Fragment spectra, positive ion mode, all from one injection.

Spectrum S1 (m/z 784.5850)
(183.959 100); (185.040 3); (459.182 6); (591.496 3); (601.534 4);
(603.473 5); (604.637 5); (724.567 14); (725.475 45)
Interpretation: Best ion formula, uncertain: C44H83NO8P+. Much of the strong signal is not assigned to this ion. Elutes at 967 s.

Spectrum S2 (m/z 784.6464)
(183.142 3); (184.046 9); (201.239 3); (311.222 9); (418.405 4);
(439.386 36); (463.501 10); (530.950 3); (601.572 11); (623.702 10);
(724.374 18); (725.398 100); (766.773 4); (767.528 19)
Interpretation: Best ion formula, uncertain: C49H86NO6+. Much of the strong signal is not assigned to this ion. Elutes at 1088 s.

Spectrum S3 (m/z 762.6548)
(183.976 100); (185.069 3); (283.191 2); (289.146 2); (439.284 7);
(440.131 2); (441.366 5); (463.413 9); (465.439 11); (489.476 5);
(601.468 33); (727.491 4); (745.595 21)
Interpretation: Best ion formula, uncertain: C47H88NO6+. A better scan would help confirm this. Much of the strong signal is not assigned to this ion. Elutes at 1174 s.

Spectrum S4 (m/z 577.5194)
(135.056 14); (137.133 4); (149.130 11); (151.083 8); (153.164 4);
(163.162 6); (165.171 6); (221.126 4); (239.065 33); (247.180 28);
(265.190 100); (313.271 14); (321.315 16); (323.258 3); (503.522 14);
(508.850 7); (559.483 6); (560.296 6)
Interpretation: Best ion formula, uncertain: C37H69O4+. Much of the strong signal is not assigned to this ion. Elutes at 1233 s.

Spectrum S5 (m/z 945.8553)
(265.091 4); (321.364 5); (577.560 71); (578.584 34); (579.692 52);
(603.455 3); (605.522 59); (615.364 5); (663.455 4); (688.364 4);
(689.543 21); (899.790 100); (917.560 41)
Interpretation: Best ion formula, uncertain: C59H113N2O6+. This ion alone may not settle the call. Elutes at 1488 s.
Peak formulas, by exact mass: 577.560: C38H73O3+; 578.584: C38H76NO2+; 605.522: C37H69N2O4+

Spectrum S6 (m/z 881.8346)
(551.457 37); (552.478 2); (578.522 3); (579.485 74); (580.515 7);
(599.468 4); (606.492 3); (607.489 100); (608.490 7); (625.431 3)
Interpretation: Best ion formula, uncertain: C55H110NO6+. What was isolated is the M+1 isotope of that ion. Elutes at 1571 s.

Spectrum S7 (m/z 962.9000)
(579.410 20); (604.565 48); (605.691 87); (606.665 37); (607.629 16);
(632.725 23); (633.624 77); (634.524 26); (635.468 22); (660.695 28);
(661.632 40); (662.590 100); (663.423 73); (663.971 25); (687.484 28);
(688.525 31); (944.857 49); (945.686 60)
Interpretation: Best ion formula, uncertain: C61H118NO6+. What was isolated is the M+2 isotope of that ion. Elutes at 1613 s.

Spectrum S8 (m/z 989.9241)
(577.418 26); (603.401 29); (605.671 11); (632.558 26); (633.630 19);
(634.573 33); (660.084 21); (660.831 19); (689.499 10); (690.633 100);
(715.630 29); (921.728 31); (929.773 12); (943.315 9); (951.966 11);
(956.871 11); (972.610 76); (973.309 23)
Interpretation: Best ion formula, uncertain: C63H122NO6+. What was isolated is the M+1 isotope of that ion. Elutes at 1674 s.

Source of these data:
Source: Mus musculus
MS platform: LTQ-FT Thermo Scientific
Preparation in this study: Lipid droplets isolated from mouse liver, lipids extracted, diluted 1:50 for TG and 1:3 for phospholipids; reverse-phase C18 UHPLC (Hypersil GOLD) with positive ESI on LTQ-FT Ultra.
Run details: treatment: fed high-fat diet; method: TG positive mode LC-MS, LTQ ion trap; genotype: wild type; material: hepatocyte lipid droplets
Dataset: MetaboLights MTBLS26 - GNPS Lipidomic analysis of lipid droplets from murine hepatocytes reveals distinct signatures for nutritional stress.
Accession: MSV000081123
